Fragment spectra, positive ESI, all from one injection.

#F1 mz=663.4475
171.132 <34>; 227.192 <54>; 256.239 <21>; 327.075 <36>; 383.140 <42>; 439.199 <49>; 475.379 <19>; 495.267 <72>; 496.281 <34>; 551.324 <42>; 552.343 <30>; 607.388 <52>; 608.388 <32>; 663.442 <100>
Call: Mass differences fit C4H8 to 607.388. Formula: undetermined. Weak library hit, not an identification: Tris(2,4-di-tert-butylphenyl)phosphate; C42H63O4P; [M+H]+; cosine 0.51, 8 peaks. tR 8.8 min.

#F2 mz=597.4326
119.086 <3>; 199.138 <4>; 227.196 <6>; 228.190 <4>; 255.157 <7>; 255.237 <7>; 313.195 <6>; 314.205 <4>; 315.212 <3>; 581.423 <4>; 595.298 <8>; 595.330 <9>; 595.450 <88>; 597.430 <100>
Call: Tentative composition C32H62NaO8+. This ion alone may not settle the call. tR 8.8 min.

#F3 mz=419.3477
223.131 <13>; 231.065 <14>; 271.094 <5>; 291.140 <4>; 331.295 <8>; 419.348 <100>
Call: Tentative composition C27H47O3+. This scan alone may not settle the call. tR 8.9 min.

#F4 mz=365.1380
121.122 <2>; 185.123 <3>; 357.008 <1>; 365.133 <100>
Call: Tentative composition C20H22NaO5+. This ion alone may not settle the call. tR 9.0 min.

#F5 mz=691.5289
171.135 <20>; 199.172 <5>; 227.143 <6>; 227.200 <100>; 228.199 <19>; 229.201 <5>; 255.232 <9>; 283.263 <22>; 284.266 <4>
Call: Tentatively CCCCCCCCCCCCCCCC(=O)OCCOCCOCCOCCOCCOCCOCCOC(=O)CCCCCCC or a related isomer (C38H74O10, [M+H]+). This scan alone may not settle the call. Estimated probability 0.51. tR 9.1 min.
Possible structures for C38H74O10 [M+H]+ (probability): CCCCCCCCCCCCCCCC(=O)OCCOCCOCCOCCOCCOCCOCCOC(=O)CCCCCCC, p=32%; CCCCCCCCCCCCCCCC(=O)OCCOCCOCCOCCOCCOCCOCCOC(=O)C(CC)CCCC, p=8%; something else, p=60%
Annotated peaks: 283.263 C18H35O2+; 255.232 C16H31O2+; 227.200 C14H27O2+; 227.143 C16H19O+

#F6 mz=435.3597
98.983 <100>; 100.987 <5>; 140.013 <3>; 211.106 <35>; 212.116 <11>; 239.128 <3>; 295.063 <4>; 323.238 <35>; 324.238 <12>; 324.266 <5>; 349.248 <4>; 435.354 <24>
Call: C24H52O4P+; most likely C24H51O4P as [M+H]+. No structure assigned. Class: Organic phosphoric acids and derivatives. Estimated probability 0.90. tR 9.1 min.
Possible structures for C24H51O4P [M+H]+ (probability): Tris(2-ethylhexyl)phosphate, CCCCC(CC)COP(=O)(OCC(CC)CCCC)OCC(CC)CCCC, p=30%; trioctyl phosphate, CCCCCCCCOP(=O)(OCCCCCCCC)OCCCCCCCC, p=5%; 2-ethylhexyl dioctan-2-yl phosphate, CCCCCCC(C)OP(=O)(OCC(CC)CCCC)OC(C)CCCCCC, p=3%; something else, p=62%
Annotated peaks: 349.248 C18H38O4P+; 323.238 C16H36O4P+; 98.983 H4O4P+

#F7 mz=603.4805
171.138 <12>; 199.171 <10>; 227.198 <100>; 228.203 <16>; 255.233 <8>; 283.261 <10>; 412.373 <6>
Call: Tentative composition C34H67O8+. This ion alone may not settle the call. Estimated probability 0.58. tR 9.1 min.
Annotated peaks: 283.261 C18H35O2+; 255.233 C16H31O2+; 227.198 C14H27O2+; 199.171 C12H23O2+; 171.138 C10H19O2+

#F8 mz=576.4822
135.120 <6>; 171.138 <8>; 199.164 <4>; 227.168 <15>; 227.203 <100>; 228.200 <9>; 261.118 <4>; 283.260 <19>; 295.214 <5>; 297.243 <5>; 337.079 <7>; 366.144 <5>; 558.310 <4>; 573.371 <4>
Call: C32H66NO7+; most likely C32H62O7 as [M+NH4]+. No structure assigned. Estimated probability 0.72. tR 9.2 min.
Possible structures for C32H62O7 [M+NH4]+ (probability): CCCCCCCCCCCC(=O)OCCOCCOCCOCCOC(=O)CCCCCCCCCCC, p=30%; something else, p=70%
Annotated peaks: 297.243 C18H33O3+; 227.203 C14H27O2+; 171.138 C10H19O2+

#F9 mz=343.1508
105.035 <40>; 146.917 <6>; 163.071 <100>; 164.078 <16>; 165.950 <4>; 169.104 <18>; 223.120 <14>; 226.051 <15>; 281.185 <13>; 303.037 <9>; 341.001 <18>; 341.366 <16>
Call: Likely Di(propylene glycol) dibenzoate, CC(COCC(C)OC(=O)c1ccccc1)OC(=O)c1ccccc1 (C20H22O5, [M+H]+). Some main peaks are unassigned, so the spectrum may be mixed. tR 9.4 min.

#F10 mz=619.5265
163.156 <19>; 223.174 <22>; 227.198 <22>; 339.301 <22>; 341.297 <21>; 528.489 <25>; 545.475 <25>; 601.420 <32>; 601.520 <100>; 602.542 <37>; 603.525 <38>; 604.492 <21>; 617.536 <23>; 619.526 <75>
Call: Tentative composition C39H71O5+. Some main peaks are unassigned, so the spectrum may be mixed. tR 9.5 min.

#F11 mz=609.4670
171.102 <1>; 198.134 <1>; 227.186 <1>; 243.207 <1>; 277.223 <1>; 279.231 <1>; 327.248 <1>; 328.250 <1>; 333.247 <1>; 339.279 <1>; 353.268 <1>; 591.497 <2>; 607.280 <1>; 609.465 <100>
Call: Tentative composition C34H66NaO7+. This ion alone may not settle the call. tR 9.6 min.

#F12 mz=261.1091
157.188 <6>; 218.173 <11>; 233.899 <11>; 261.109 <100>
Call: The ion is C13H18NaO4+. This ion alone may not settle the call. tR 9.6 min.

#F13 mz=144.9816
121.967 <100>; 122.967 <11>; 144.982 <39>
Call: Reads as inorganic or metal-containing ion. Estimated probability 0.80. tR 9.9 min.

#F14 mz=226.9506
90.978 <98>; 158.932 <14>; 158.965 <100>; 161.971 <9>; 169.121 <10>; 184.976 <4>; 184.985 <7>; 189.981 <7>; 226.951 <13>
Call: Reads as inorganic or metal-containing ion. Estimated probability 0.80. tR 9.9 min.

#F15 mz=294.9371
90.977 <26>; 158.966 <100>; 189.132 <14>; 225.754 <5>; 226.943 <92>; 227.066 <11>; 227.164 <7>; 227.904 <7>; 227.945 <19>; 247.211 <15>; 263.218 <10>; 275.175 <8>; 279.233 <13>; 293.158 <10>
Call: Likely salt cluster ion: C4H4O8Na5+. This scan alone may not settle the call. Estimated probability 0.94. tR 9.9 min.

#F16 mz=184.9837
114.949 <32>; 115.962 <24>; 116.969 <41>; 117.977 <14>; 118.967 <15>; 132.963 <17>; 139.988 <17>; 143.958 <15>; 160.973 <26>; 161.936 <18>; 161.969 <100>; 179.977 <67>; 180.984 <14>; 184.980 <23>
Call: Reads as inorganic or metal-containing ion. This scan alone may not settle the call. Estimated probability 0.78. tR 10.0 min.

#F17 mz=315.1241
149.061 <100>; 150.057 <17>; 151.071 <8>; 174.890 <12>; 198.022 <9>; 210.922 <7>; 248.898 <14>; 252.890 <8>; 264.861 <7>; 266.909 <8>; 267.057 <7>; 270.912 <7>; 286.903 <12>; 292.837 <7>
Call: Likely Diethylene glycol dibenzoate, O=C(OCCOCCOC(=O)c1ccccc1)c1ccccc1 (C18H18O5, [M+H]+). This scan alone may not settle the call. Estimated probability 0.70. tR 10.0 min.
Possible structures for C18H18O5 [M+H]+ (probability): Diethylene glycol dibenzoate, O=C(OCCOCCOC(=O)c1ccccc1)c1ccccc1, p=70%; something else, p=30%
Annotated peaks: 149.061 C9H9O2+

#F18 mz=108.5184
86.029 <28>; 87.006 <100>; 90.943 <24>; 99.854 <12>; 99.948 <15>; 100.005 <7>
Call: Reads as inorganic or metal-containing ion. This scan alone may not settle the call. Estimated probability 0.78. tR 10.0 min.

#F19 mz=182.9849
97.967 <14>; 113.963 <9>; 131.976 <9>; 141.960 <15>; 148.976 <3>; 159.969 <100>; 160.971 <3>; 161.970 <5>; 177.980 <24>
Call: Reads as inorganic or metal-containing ion. Estimated probability 0.80. tR 10.0 min.

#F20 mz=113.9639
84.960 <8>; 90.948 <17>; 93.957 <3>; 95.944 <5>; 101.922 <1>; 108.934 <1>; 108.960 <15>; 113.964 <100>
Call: Likely iron adduct ion: FeC2H4NO+. This scan alone may not settle the call. Estimated probability 0.95. tR 10.0 min.

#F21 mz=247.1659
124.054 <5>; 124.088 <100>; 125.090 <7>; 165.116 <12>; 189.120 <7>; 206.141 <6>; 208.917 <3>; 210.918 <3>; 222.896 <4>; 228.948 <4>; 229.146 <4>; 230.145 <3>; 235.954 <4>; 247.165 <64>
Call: The ion is C12H19N6+. This scan alone may not settle the call. Estimated probability 0.96. tR 10.0 min.
Annotated peaks: 247.165 precursor; 206.141 C10H16N5+; 124.088 C6H10N3+

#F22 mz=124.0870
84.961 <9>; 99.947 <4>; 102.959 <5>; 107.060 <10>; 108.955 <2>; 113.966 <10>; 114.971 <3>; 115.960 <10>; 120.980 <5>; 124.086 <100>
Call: Tentative composition C6H10N3+. tR 10.0 min.

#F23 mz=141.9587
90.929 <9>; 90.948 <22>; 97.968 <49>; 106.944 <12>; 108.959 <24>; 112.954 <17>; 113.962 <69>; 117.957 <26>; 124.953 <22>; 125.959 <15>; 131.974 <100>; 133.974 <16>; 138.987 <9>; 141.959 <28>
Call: Reads as inorganic or metal-containing ion. Estimated probability 0.80. tR 10.0 min.

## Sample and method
Source: Homo sapiens
Mass spectrometer: maXis
Study design: Skin swabs from human donor bodies decomposing outdoors at three facilities across seasons were profiled by untargeted LC-MS/MS. The study links metabolite changes during decomposition with microbial communities and aims to support postmortem interval prediction.
Treatment: decomposition of donor body outdoors
Method: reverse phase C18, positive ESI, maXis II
Extract: 80% methanol
Clinical group: deceased
Material: skin swab
Study: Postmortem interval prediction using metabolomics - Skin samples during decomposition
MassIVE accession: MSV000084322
